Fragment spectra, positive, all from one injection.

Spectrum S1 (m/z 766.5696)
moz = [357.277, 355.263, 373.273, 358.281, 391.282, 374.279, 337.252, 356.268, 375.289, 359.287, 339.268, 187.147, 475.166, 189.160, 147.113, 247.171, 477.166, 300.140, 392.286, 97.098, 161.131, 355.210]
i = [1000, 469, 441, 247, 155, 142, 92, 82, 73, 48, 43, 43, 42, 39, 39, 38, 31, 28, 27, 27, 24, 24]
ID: Best ion formula, uncertain: C48H77O7+. The selected precursor is its M+1 isotope peak. Estimated probability 0.59. Retention 5.6 min.

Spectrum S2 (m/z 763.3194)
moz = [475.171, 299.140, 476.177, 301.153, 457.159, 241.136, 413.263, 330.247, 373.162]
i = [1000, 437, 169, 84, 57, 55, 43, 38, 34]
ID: Best ion formula, uncertain: C39H47N4O12+. Estimated probability 0.61. Retention 5.7 min.
Peak formulas, by exact mass: 241.136 C8H21N2O6+; 299.140 C22H19O+; 301.153 C17H21N2O3+; 475.171 C28H27O7+

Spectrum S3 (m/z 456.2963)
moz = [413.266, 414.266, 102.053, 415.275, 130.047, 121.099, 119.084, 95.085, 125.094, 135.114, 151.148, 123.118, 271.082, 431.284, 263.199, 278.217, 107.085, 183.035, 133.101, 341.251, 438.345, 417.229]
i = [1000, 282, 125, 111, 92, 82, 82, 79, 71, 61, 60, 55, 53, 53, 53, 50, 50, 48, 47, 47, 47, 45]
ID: Small ions: 151.148 C11H19+, 95.085 C7H11+. Retention 5.7 min.

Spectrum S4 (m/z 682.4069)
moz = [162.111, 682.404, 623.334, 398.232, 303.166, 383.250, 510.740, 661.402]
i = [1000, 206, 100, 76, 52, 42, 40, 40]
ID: Tentative formulas, best first: C36H61NO9P+, score 0.12. Retention 5.7 min.

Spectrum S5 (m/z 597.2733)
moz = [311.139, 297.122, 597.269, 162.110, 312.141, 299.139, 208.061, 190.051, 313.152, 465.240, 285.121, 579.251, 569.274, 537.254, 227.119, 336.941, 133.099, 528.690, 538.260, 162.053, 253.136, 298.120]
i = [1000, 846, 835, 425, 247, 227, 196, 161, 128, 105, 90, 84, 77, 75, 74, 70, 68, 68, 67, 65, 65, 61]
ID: C34H37N4O6+; most likely C34H36N4O6 as [M+H]+. No structure assigned. Likely class: Tetrapyrroles and derivatives. Estimated probability 0.85. Retention 5.8 min.
Structure candidates for C34H36N4O6 [M+H]+, most likely first: C=CC1=C(C)C(C=c2[nH]c(=Cc3[nH]c(C=C4NC(=O)C(C)=C4C=C)c(C)c3CCC(=O)O)c(CCC(=O)OC)c2C)=NC1=O (in silico): 0.05; C=CC1=C(C)C(C=c2[nH]c(=Cc3[nH]c(C=C4NC(=O)C(C)=C4C=C)c(C)c3CCC(=O)OC)c(CCC(=O)O)c2C)=NC1=O (in silico): 0.05; something else: 0.90
Peak formulas, by exact mass: 133.099 C10H13+; 162.053 C9H8NO2+; 162.110 C7H16NO3+; 253.136 C9H21N2O6+; 285.121 C16H17N2O3+; 297.122 C17H17N2O3+; 298.120 C21H16NO+; 313.152 C18H21N2O3+; 465.240 C32H33O3+ loss of C2H4N4O3; 569.274 C33H37N4O5+ loss of CO; 579.251 C34H35N4O5+ loss of H2O; 597.269 C34H37N4O6+ precursor

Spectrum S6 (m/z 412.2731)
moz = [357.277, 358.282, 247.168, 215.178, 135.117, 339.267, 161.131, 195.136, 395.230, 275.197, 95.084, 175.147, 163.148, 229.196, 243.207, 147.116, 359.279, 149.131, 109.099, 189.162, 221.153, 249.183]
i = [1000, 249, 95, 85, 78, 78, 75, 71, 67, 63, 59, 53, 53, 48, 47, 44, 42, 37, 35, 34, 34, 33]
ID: Small ions: 163.148 C12H19+, 161.131 C12H17+, 95.084 C7H11+. Retention 6.0 min.

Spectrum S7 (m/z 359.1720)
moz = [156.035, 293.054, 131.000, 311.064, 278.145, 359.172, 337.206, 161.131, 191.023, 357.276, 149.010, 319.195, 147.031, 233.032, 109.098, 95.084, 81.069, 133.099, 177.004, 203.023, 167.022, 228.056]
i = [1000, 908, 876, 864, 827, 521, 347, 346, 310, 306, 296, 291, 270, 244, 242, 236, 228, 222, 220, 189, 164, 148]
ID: Small ions: 161.131 C12H17+, 95.084 C7H11+, 81.069 C6H9+. Retention 6.2 min.

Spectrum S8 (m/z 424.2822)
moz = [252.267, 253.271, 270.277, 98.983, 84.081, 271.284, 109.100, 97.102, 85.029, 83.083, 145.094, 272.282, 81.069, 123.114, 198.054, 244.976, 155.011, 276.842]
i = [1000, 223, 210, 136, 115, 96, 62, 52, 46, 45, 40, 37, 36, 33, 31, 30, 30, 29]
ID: Likely the lipid LPE O-15:1 (C20H42NO6P, [M+H]+). Estimated probability 0.86. Retention 6.3 min.
Peak formulas, by exact mass: 84.081 C5H10N+; 85.029 C4H5O2+; 98.983 H4O4P+; 109.100 C8H13+; 252.267 C17H34N+ loss of C3H9O6P; 270.277 C17H36NO+ loss of C3H7O5P

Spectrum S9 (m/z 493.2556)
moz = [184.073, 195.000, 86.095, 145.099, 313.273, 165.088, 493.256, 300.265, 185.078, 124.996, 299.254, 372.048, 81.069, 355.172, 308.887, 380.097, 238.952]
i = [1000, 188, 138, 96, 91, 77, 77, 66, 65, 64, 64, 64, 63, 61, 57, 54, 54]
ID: Small ions: 86.095 C5H12N+, 81.069 C6H9+. Retention 6.4 min.

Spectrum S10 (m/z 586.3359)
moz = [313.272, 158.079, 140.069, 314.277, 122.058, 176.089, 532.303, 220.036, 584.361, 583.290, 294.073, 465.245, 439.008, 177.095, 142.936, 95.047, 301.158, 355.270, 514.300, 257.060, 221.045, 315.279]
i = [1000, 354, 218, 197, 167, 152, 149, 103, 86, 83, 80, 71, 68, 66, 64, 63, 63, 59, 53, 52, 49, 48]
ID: C26H53NO11P+; most likely C26H52NO11P as [M+H]+. No structure assigned. Likely class: Glycerophospholipids. Estimated probability 0.75. Retention 6.4 min.
Peak formulas, by exact mass: 95.047 C6H7O+; 122.058 C7H8NO+; 140.069 C7H10NO2+; 158.079 C7H12NO3+; 301.158 C22H21O+; 313.272 C19H37O3+; 532.303 C26H47NO8P+ loss of 3 H2O

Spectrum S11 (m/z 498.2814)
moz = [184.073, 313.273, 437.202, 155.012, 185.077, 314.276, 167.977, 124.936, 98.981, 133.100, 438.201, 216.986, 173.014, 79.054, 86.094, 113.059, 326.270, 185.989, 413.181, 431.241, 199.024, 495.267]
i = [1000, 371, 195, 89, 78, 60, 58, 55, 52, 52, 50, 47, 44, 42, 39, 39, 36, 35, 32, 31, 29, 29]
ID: Tentatively the lipid LPS 16:0 (C22H44NO9P, [M+H]+). Estimated probability 0.60. Retention 6.4 min.
Peak formulas, by exact mass: 79.054 C6H7+; 133.100 C10H13+; 216.986 C7H6O6P+; 313.273 C19H37O3+ loss of C3H8NO6P

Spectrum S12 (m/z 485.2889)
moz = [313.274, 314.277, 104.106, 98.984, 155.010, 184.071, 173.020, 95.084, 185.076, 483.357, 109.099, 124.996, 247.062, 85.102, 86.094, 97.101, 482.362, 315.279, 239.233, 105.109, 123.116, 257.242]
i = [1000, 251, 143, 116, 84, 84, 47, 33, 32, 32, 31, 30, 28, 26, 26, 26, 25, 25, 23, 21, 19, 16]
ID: Likely the lipid LPG 16:0 (C22H45O9P, [M+H]+). Estimated probability 0.78. Retention 6.7 min.
Peak formulas, by exact mass: 98.984 H4O4P+; 155.010 C3H8O5P+; 173.020 C3H10O6P+; 313.274 C19H37O3+ loss of C3H9O6P

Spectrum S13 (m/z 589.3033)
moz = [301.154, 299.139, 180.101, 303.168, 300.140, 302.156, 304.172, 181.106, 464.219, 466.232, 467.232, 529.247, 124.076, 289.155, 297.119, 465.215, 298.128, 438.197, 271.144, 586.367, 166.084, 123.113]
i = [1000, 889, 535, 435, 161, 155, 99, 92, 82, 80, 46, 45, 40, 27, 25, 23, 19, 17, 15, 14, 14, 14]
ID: C33H41N4O6+; most likely C33H40N4O6 as [M+H]+. No structure assigned. Likely class: Tetrapyrroles and derivatives. Estimated probability 0.94. Retention 6.7 min.
Structure candidates for C33H40N4O6 [M+H]+, most likely first: C=CC1=C(C)C(Cc2[nH]c(Cc3[nH]c(CC4NC(=O)C(C)=C4C=C)c(C)c3CCC(=O)O)c(CCC(=O)O)c2C)NC1=O: 0.30; C=CC1=C(C)C(Cc2[nH]c(Cc3[nH]c(CC4NC(=O)C(C=C)=C4C)c(C)c3CCC(=O)O)c(CCC(=O)O)c2C)NC1=O (in silico): 0.03; something else: 0.67
Peak formulas, by exact mass: 124.076 C7H10NO+; 180.101 C10H14NO2+; 303.168 C17H23N2O3+; 464.219 C31H30NO3+ loss of C2H11N3O3; 467.232 C30H31N2O3+ loss of C3H10N2O3

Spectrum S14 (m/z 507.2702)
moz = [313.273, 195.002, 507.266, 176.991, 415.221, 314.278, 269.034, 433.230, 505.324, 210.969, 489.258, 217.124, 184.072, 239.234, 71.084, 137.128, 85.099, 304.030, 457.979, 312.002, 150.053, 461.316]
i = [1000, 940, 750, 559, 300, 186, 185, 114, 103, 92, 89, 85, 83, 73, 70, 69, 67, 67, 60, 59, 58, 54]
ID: Likely the lipid LPG 16:0 (C22H45O9P, [M+Na]+). Estimated probability 0.81. Retention 6.7 min.
Peak formulas, by exact mass: 71.084 C5H11+; 176.991 C3H7NaO5P+; 195.002 C3H9NaO6P+; 239.234 C16H31O+; 313.273 C19H37O3+ loss of C3H8NaO6P; 489.258 C22H43NaO8P+ loss of H2O; 507.266 C22H45NaO9P+ precursor

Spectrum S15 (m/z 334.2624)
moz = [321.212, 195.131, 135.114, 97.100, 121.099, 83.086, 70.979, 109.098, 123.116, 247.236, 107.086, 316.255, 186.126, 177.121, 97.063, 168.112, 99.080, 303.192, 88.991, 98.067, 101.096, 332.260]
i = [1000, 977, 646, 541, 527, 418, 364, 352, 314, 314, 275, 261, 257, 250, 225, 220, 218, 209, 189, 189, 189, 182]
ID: Small ions: 123.116 C9H15+, 107.086 C8H11+, 101.096 C6H13O+, 97.100 C7H13+, 83.086 C6H11+. Retention 8.1 min.

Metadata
Organism or sample type: Homo sapiens
Instrument: maXis
Study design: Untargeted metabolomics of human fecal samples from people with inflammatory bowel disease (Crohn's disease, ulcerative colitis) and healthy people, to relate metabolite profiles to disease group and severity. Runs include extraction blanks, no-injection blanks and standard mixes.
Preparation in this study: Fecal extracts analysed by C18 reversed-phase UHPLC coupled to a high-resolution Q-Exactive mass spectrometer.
Clinical group: Crohn's disease
Material: feces
Data set: IBD Severity Part 2 Human Samples
MassIVE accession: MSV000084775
